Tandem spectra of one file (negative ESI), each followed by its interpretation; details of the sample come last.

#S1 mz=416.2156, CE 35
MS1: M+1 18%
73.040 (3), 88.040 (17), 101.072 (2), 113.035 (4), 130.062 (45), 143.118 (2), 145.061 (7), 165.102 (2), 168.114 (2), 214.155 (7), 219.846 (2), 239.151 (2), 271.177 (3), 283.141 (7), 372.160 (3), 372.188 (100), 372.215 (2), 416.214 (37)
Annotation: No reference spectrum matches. No formula scored well. tR 338 s.

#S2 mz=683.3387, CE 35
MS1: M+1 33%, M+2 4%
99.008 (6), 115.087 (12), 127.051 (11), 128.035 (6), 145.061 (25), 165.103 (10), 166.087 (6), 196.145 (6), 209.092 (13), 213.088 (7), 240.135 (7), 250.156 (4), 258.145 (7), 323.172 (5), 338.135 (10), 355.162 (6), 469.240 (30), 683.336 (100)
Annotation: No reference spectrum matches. No formula scored well. tR 360 s.

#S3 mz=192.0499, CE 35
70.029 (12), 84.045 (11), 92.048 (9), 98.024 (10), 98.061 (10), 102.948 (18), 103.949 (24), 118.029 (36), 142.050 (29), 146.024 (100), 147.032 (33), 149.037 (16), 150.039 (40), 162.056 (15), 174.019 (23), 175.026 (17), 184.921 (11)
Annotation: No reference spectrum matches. No formula scored well. Precursor loses C2H2O to 150.039. The spectrum may be mixed. tR 353 s.

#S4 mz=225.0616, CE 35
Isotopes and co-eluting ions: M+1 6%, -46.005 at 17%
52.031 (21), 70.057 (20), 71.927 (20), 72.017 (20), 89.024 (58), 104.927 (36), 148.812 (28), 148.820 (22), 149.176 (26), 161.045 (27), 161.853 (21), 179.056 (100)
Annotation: Ion formula C7H13O8-; adduct and structure open. tR 352 s.

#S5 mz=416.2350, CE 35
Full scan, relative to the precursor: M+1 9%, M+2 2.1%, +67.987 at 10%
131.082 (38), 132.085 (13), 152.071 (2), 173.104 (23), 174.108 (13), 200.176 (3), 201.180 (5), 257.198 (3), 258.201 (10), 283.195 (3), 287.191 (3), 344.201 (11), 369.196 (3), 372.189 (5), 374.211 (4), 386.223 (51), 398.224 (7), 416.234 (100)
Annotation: Ion formula C17H31N6O6-; adduct and structure open. What was isolated is the M+1 isotope of that ion. tR 315 s.

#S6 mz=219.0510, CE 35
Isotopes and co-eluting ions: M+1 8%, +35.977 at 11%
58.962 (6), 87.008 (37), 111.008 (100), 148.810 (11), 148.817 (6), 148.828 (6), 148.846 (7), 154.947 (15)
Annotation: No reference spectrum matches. Formula candidates: C8H11O7- (score 0.88, explains 48%). If right, neutral C8H12O7, [M-H]-. Assuming C8H11O7-: peaks explained: 111.008 C5H3O3-, 87.008 C3H3O3-. Precursor loses C5H8O4 to 87.008. tR 355 s.

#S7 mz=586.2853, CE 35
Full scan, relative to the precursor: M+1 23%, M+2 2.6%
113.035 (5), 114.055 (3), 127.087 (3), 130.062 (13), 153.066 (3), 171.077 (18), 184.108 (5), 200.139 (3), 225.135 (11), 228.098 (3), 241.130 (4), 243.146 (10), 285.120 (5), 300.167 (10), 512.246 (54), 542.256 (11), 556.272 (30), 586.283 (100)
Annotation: Ion formula probably C24H40N7O10-. tR 353 s.
Assigned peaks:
- 586.283 C24H40N7O10- precursor
- 556.272 C23H38N7O9-
- 542.256 C22H36N7O9-
- 300.167 C12H22N5O4-
- 243.146 C10H19N4O3-
- 241.130 C10H17N4O3-
- 225.135 C10H17N4O2-
- 200.139 C9H18N3O2-
- 184.108 C8H14N3O2-
- 171.077 C7H11N2O3-
- 153.066 C7H9N2O2-
- 130.062 C4H8N3O2-
- 127.087 C6H11N2O-
- 114.055 C5H8NO2-
- 113.035 C4H5N2O2-

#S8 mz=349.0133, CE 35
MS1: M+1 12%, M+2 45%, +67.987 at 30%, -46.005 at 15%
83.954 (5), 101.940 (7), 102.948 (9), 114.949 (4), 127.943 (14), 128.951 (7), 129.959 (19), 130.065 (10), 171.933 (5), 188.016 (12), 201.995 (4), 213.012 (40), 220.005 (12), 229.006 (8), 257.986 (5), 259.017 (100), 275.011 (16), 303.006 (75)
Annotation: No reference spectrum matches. Formula candidates: C14H9N2O7S- (score 0.23, explains 72%). Precursor loses CH2O2 to 303.006, C2H2O3 to 275.011. tR 331 s.

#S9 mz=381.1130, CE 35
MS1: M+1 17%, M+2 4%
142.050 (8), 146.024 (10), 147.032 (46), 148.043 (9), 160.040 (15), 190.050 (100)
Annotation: The ion at 190.050 would be the monomer if this is a proton-bound dimer. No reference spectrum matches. Formula candidates: C17H21N2O6S- (score 0.91, explains 94%). If right, neutral C17H22N2O6S, [M-H]-. Assuming C17H21N2O6S-: assigned ions: 190.050 C10H8NO3-, 160.040 C9H6NO2-, 148.043 C5H10NO2S-, 142.050 C6H8NO3-. tR 355 s.

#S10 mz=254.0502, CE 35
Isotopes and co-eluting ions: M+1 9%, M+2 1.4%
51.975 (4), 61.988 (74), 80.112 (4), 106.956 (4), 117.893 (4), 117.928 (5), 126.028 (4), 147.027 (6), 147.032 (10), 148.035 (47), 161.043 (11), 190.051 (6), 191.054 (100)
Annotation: Ion formula C10H9N2O6-; adduct and structure open. What was isolated is the M+1 isotope of that ion. tR 357 s.

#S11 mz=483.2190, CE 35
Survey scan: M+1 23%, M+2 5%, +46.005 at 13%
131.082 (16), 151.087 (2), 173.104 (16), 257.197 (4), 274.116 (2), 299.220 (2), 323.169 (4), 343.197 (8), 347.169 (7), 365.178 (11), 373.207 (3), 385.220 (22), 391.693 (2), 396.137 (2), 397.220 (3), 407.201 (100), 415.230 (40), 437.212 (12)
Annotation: Ion formula probably C18H32N6NaO8-. This ion alone may not settle the call. tR 316 s.
Assigned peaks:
- 437.212 C17H30N6NaO6-
- 415.230 C17H31N6O6-
- 385.220 C16H29N6O5-
- 343.197 C15H27N4O5-
- 173.104 C6H13N4O2-
- 131.082 C5H11N2O2-

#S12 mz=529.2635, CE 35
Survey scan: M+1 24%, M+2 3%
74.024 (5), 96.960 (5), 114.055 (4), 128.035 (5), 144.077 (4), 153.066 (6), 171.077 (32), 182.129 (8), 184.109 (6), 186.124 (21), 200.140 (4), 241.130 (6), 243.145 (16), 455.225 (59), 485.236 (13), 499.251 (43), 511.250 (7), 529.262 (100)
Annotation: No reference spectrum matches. No formula scored well. Precursor loses H2O to 511.250. tR 350 s.

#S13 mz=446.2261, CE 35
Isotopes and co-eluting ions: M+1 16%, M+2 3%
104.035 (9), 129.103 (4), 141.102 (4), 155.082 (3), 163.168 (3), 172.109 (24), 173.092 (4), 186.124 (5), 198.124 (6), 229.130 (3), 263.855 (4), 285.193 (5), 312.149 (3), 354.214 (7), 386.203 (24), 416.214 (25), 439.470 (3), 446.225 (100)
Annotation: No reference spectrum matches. No formula scored well. Precursor loses C2H4O2 to 386.203. tR 317 s.

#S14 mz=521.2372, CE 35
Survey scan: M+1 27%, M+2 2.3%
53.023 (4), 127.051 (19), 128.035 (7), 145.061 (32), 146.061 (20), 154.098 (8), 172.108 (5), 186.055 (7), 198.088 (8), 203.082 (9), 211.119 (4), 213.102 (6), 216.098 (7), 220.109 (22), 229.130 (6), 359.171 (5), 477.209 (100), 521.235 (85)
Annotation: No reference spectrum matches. No formula scored well. tR 336 s.

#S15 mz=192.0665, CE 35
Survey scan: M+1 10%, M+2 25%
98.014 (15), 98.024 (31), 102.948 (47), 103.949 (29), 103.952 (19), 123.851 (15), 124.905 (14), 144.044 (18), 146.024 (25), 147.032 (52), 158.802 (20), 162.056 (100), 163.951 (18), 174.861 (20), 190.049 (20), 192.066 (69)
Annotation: Ion formula probably C10H10NO3-. tR 344 s.
Assigned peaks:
- 192.066 C10H10NO3- precursor
- 162.056 C9H8NO2-
- 147.032 C8H5NO2-•
- 144.044 C9H6NO-
- 98.024 C4H4NO2-

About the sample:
Organism: Homo sapiens
MS platform: Thermo Fusion Tribrid Orbitrap
Treatment: none (non-IBD control)
Material: colon biopsy
Clinical group: non-IBD control
Sample: chromatography: Reversed phase; ACQUITY UPLC CSH C18 (100 x 1 mm, 1.7 um); factor: Control
Study: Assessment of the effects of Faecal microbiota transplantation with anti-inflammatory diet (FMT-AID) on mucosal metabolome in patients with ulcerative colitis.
